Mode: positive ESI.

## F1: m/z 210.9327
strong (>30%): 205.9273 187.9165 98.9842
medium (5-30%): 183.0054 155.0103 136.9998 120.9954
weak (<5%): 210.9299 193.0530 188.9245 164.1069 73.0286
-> Reads as inorganic or metal-containing ion. Estimated probability 0.80. Retention time: 252 s.

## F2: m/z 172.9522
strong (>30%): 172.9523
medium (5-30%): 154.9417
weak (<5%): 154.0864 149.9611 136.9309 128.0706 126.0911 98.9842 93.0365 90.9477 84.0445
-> Reads as iron adduct ion (FeC2H3N3O3+). Estimated probability 0.72. Retention time: 254 s.

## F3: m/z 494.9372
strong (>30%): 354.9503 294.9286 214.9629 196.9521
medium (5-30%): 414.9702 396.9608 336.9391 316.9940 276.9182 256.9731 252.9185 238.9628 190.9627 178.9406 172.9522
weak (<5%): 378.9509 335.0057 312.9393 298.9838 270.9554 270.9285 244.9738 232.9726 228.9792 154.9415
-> Reads as inorganic or metal-containing ion. Estimated probability 0.80. Retention time: 255 s.

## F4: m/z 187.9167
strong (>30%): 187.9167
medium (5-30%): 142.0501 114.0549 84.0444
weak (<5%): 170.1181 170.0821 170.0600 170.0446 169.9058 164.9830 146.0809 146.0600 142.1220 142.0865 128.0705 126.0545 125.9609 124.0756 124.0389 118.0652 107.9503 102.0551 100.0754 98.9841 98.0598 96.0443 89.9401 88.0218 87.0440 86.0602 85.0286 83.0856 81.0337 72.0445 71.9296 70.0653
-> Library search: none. Formula: undetermined. Mass differences fit HPO3 to 107.9503. Retention time: 255 s.

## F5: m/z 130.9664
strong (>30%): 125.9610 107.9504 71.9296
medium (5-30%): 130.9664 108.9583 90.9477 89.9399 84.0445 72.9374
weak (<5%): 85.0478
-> Reads as inorganic or metal-containing ion. Estimated probability 0.80. Retention time: 258 s.

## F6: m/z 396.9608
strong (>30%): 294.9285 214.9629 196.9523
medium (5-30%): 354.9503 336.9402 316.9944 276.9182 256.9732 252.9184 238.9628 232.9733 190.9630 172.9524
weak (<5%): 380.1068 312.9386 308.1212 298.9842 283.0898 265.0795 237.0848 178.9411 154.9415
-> Reads as inorganic or metal-containing ion. Estimated probability 0.80. Retention time: 259 s.

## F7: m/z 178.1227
strong (>30%): 178.1227 [C11H16NO+ (precursor)] 172.9525 119.0492 [C8H7O+] 91.0543 [C7H7+]
medium (5-30%): 154.9417 150.0549
weak (<5%): 136.9309
-> Ion formula probably C11H16NO+. Estimated probability 0.89. Retention time: 261 s.
Ranked candidates for C11H16NO [M]+: trimethyl(phenacyl)azanium, C[N+](C)(C)CC(=O)c1ccccc1 0.10 | (2-formylphenyl)methyl-trimethylazanium, C[N+](C)(C)Cc1ccccc1C=O 0.08 | [(E)-2-(4-hydroxyphenyl)ethenyl]-trimethylazanium, C[N+](C)(C)C=Cc1ccc(O)cc1 0.08 | trimethyl-(4-methylbenzoyl)azanium, Cc1ccc(C(=O)[N+](C)(C)C)cc1 0.04 | other 0.70

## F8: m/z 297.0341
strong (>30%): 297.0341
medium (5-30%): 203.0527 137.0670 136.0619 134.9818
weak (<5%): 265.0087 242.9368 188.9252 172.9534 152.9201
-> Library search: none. Formula: undetermined. Mass differences fit CH4O to 265.0087, C6H10O5 to 134.9818. Retention time: 262 s.

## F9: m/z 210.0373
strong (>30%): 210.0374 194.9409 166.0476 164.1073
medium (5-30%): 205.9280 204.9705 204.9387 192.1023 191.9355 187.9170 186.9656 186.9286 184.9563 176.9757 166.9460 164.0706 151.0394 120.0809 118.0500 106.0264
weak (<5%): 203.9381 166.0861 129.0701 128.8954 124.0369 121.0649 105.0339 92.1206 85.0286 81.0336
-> C7H9NNaO5+; most likely C7H9NO5 as [M+Na]+. No structure assigned. Retention time: 263 s.

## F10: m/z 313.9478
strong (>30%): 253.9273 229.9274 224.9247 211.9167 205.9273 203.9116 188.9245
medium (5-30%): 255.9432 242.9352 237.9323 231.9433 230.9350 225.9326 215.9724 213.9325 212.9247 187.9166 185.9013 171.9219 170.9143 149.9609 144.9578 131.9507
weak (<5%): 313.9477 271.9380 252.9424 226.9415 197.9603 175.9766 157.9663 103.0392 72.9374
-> Reads as inorganic or metal-containing ion. Estimated probability 0.80. Retention time: 264 s.

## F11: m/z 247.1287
strong (>30%): 184.0969 [C9H14NO3+] 118.0863 [C5H12NO2+ (*NC(C(=O)O)C(C)C)] 84.0445 [C4H6NO+] 72.0811 [C4H10N+ valine immonium]
medium (5-30%): 247.1288 [C10H19N2O5+ (precursor)] 230.1025 [C10H16NO5+] 156.1021 [C8H14NO2+] 130.0499 [C5H8NO3+ (*C(=O)CCC(N)C(=O)O)]
weak (<5%): 172.9522 160.0595
-> Likely gamma-glutamylvaline, CC(C)C(NC(=O)CCC(N)C(=O)O)C(=O)O (C10H18N2O5, [M+H]+). Estimated probability 0.71. Retention time: 266 s.
Ranked candidates for C10H18N2O5 [M+H]+: gamma-glutamylvaline, CC(C)C(NC(=O)CCC(N)C(=O)O)C(=O)O 0.71 | 2-amino-5-[[(1S)-1-carboxybutyl]amino]-5-oxopentanoic acid, CCCC(NC(=O)CCC(N)C(=O)O)C(=O)O 0.04 | other 0.25

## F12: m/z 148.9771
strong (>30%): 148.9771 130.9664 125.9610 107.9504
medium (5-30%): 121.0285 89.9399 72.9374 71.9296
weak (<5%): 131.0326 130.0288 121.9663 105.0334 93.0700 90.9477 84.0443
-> Reads as iron adduct ion (FeC2H7NO3+). Estimated probability 0.97. Retention time: 268 s.

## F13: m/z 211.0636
strong (>30%): 205.9273 193.0529 [C7H13O4S+] 187.9165 120.9954 [C3H5O3S+]
medium (5-30%): 211.0632 [C7H15O5S+ (precursor)] 188.9248 147.0473 [C6H11O2S+] 121.0318 [C4H9O2S+] 105.0369 [C4H9OS+] 102.9847 [C3H3O2S+] 98.9843 93.0006 [C2H5O2S+] 89.0234 [C3H5O3+] 87.0264 [C4H7S+] 74.9902 [C2H3OS+] 73.0287 [C3H5O2+]
weak (<5%): 193.9305 183.0053 175.0423 172.9520 155.0106 148.9768 139.0060 137.0001 125.9611 105.0007 71.9294
-> C7H15O5S+; most likely C7H14O5S as [M+H]+. No structure assigned. Estimated probability 0.89. Retention time: 269 s.

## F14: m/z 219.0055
strong (>30%): 139.0390 [C7H7O3+] 121.0284 [C7H5O2+] 93.0335 [C6H5O+]
medium (5-30%): 219.0052 [C7H8O6P+ (precursor)] 191.0104 [C6H8O5P+] 172.9529 111.0441 [C6H7O2+] 98.9842 [H4O4P+] 83.0493 [C5H7O+]
weak (<5%): 190.9624 163.0155 [C5H8O4P+]
-> C7H8O6P+; most likely C7H7O6P as [M+H]+. No structure assigned. Estimated probability 0.73. Retention time: 270 s.

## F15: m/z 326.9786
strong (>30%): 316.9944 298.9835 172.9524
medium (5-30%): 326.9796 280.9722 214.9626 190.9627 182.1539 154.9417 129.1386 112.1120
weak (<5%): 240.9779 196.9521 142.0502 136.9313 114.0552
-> Reads as inorganic or metal-containing ion. Estimated probability 0.80. Retention time: 271 s.

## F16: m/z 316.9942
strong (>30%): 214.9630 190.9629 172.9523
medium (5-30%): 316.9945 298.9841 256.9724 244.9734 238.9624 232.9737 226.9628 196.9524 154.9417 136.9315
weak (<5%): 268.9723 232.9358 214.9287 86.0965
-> Reads as inorganic or metal-containing ion. Estimated probability 0.80. Retention time: 273 s.

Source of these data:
Organism: Solanum lycopersicum
MS platform: Q Exactive
Study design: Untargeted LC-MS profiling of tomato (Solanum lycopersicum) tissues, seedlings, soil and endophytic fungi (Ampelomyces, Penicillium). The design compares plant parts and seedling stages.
Time: 1 days post planting
Method: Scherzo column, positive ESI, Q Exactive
Material: Seedling
Extract: methanol-water (1:1)
Project: Tomato Endophyte Positive Mode
Tags: Tomato, Endophyte
